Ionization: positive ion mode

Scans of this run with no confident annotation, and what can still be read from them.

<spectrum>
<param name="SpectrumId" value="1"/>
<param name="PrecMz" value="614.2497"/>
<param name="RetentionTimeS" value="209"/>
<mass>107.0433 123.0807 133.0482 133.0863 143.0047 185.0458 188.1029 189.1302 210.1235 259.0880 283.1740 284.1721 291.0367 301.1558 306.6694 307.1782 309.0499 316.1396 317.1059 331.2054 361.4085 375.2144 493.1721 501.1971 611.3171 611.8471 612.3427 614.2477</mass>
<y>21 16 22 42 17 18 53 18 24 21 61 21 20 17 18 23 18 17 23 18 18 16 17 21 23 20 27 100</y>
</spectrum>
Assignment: By mass alone: 133.0863 C6H13O3+, 123.0807 C8H11O+. Often a marker: 133.0863 (polyethylene glycol unit); isomers are possible.

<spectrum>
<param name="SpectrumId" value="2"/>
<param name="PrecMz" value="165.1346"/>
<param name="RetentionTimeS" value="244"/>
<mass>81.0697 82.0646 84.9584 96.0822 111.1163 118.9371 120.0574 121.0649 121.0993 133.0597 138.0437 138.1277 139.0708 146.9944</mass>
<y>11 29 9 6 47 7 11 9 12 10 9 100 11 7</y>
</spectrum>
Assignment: By mass alone: 111.1163 C8H15+.

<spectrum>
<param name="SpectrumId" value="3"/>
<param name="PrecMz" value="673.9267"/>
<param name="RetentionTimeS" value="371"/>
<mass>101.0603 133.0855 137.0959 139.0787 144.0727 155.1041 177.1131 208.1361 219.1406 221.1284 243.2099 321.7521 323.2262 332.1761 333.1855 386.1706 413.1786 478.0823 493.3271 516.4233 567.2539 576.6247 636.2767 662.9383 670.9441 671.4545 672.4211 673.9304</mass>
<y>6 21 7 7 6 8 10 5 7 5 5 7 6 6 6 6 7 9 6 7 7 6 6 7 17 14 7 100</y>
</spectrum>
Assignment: By mass alone: 137.0959 C9H13O+, 133.0855 C6H13O3+, 101.0603 C5H9O2+. Often a marker: 133.0855 (polyethylene glycol unit); isomers are possible.

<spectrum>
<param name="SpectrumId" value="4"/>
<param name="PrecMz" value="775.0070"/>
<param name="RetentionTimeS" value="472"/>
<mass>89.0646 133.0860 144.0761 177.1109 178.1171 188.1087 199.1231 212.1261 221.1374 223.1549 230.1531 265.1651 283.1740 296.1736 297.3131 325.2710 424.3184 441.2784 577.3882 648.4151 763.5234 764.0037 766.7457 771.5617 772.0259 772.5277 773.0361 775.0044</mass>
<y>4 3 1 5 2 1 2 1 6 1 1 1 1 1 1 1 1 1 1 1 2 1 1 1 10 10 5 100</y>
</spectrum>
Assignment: By mass alone: 144.0761 C5H10N3O2+, 133.0860 C6H13O3+. Often a marker: 133.0860 (polyethylene glycol unit); isomers are possible.

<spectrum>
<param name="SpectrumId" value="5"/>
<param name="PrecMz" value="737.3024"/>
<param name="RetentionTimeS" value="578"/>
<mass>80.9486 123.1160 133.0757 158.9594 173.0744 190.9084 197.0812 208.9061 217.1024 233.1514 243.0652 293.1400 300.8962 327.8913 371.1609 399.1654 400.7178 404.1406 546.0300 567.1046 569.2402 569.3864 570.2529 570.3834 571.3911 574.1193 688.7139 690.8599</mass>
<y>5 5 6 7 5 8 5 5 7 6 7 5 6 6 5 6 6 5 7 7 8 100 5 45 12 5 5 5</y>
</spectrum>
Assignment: By mass alone: 133.0757 C8H9N2+, 123.1160 C9H15+.
